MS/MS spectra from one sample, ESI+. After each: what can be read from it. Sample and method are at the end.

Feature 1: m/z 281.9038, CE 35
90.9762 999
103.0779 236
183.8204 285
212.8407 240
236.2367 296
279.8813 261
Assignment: Likely inorganic or metal-containing ion. Observed at 531 s.

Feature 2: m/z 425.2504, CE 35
65.0839 240
70.0647 826 C4H8N+
79.9385 245
84.9140 285
90.9762 490
127.0856 253 C6H11N2O+
129.1016 386 C6H13N2O+
131.8897 247
141.1015 413 C7H13N2O+
182.9810 214
188.1134 215 C6H14N5O2+
200.1381 271 C9H18N3O2+
226.1180 276 C10H16N3O3+
226.1854 238
237.0888 313
257.1599 364 C11H21N4O3+
425.2502 999 precursor
Assignment: Ion C19H33N6O5+, likely [M+H]+ of C19H32N6O5; structure open. A better scan would help confirm this. Observed at 529 s.

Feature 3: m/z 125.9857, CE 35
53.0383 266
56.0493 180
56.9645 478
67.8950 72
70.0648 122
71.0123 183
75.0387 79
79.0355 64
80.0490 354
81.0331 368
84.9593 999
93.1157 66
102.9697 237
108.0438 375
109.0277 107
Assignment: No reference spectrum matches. No confident formula. The spectrum may be mixed. Observed at 532 s.

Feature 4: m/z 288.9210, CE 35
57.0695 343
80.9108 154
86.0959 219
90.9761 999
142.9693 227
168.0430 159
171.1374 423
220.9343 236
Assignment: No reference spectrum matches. No confident formula. Observed at 528 s.

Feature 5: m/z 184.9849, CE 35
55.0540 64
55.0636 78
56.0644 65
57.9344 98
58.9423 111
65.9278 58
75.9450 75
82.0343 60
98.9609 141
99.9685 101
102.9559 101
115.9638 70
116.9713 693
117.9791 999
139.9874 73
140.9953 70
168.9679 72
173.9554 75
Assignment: Likely inorganic or metal-containing ion. Observed at 533 s.

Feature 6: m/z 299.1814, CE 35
70.0647 535 C4H8N+
95.0598 118 C5H7N2+
98.0595 761 C5H8NO+
112.0865 107 C5H10N3+
126.0544 200 C6H8NO2+
133.1557 85
150.0052 78
159.0377 79
222.1230 189 C11H16N3O2+ (CH7N3O lost)
225.9899 75
254.8170 89
299.1815 999 precursor
Assignment: Ion C12H23N6O3+, likely [M+H]+ of C12H22N6O3; structure open. Class: Carboxylic acids and derivatives. Observed at 532 s.
Ranked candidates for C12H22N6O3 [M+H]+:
- NC(=O)C(CCCN=C(N)N)NC(=O)CN1CCCC1=O (in silico): 9%
- NC(=O)C(CCCN=C(N)N)NC(=O)C1CCCN1C=O (in silico): 5%
- something else: 86%

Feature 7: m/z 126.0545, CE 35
53.0383 95 C4H5+ (C2H3NO2 lost)
54.0335 38 C3H4N+ (C3H4O2 lost)
55.0540 22 C4H7+ (C2HNO2 lost)
56.0492 61 C3H6N+ (C3H2O2 lost)
56.9644 137
70.0648 23 C4H8N+ (C2O2 lost)
71.0124 79 C3H3O2+ (C3H5N lost)
80.0491 77 C5H6N+ (CH2O2 lost)
81.0331 118 C5H5O+ (CH3NO lost)
81.9629 22
84.9593 216
97.9307 22
102.9698 52
108.0438 92 C6H6NO+ (H2O lost)
126.0544 999 precursor
Assignment: The ion is C6H8NO2+. May be an in-source fragment. Observed at 530 s.

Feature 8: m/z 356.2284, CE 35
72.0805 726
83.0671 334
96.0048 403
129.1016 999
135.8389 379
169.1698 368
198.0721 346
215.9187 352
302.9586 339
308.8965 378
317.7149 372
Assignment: The ion is C16H30N5O4+. This ion alone may not settle the call. Some main peaks are unassigned, so the spectrum may be mixed. Observed at 528 s.

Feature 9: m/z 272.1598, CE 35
58.0648 31
70.0647 999 C4H8N+
72.0803 77 C4H10N+
169.1328 294 C9H17N2O+
197.1279 83 C10H17N2O2+ (C2H5NO2 lost)
272.1599 38 precursor
Assignment: Likely Pro-Val-Gly, CC(C)C(NC(=O)C1CCCN1)C(=O)NCC(=O)O or a close isomer (C12H21N3O4, [M+H]+). Observed at 530 s.
Ranked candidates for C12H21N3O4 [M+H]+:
- Pro-Val-Gly, CC(C)C(NC(=O)C1CCCN1)C(=O)NCC(=O)O: 80%
- something else: 20%

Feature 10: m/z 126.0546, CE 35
53.0383 94 C4H5+ (C2H3NO2 lost)
55.0539 30 C4H7+ (C2HNO2 lost)
56.0491 54 C3H6N+ (C3H2O2 lost)
56.9645 130
70.0647 57 C4H8N+ (C2O2 lost)
71.0124 84 C3H3O2+ (C3H5N lost)
80.0490 103 C5H6N+ (CH2O2 lost)
81.0330 105 C5H5O+ (CH3NO lost)
84.9592 251
88.0173 22
92.0981 24
102.9698 64
105.8926 22
108.0438 126 C6H6NO+ (H2O lost)
109.0278 36 C6H5O2+ (NH3 lost)
113.9836 25
126.0544 999 precursor
Assignment: The ion is C6H8NO2+. May be an in-source fragment. Observed at 533 s.

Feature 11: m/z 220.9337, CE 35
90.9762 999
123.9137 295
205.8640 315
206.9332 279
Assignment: Likely inorganic or metal-containing ion. Observed at 529 s.

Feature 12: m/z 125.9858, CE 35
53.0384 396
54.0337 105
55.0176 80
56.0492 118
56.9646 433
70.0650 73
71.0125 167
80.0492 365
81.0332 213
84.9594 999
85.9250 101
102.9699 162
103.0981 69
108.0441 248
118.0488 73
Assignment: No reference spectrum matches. No confident formula. The spectrum may be mixed. Observed at 528 s.

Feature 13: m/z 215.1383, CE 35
61.0244 103
62.8955 99
72.0804 999 C4H10N+
79.0427 100
138.8180 116
Assignment: Ion C10H19N2O3+, likely [M+H]+ of C10H18N2O3; structure open. Observed at 532 s.

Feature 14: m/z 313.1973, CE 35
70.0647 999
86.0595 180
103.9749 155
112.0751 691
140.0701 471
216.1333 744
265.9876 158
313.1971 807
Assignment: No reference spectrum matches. No confident formula. Observed at 527 s.

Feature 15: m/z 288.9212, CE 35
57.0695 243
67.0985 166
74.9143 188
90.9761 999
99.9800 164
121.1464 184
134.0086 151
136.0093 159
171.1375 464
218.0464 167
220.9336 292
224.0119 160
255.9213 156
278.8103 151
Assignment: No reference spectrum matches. No confident formula. Observed at 531 s.

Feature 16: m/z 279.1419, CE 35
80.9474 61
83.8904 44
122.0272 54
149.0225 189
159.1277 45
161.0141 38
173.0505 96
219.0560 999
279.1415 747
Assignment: The ion is C11H20N4NaO3+. This ion alone may not settle the call. The spectrum may be mixed. Observed at 527 s.

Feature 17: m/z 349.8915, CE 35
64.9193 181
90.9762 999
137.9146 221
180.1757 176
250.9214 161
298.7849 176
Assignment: Likely inorganic or metal-containing ion. Observed at 529 s.

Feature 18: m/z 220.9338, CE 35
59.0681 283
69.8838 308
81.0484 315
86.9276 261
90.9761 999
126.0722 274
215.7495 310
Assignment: Likely inorganic or metal-containing ion. Observed at 533 s.

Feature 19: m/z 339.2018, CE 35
70.0647 791 C4H8N+
86.0594 507 C4H8NO+
129.1014 999 C6H13N2O+
242.1496 555 C11H20N3O3+ (C5H7NO lost)
247.7288 436
339.2017 938 precursor
Assignment: Ion C16H27N4O4+, likely [M+H]+ of C16H26N4O4; structure open. Observed at 532 s.

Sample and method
Sample origin: Homo sapiens
MS platform: Obitrap ID-X Tribrid
Run details: method: HILIC, positive ESI, metabolomics; time: 790 days post-mortem; material: tibial bone; clinical group: deceased body donor; decomposition stage: Skeletonised
Title: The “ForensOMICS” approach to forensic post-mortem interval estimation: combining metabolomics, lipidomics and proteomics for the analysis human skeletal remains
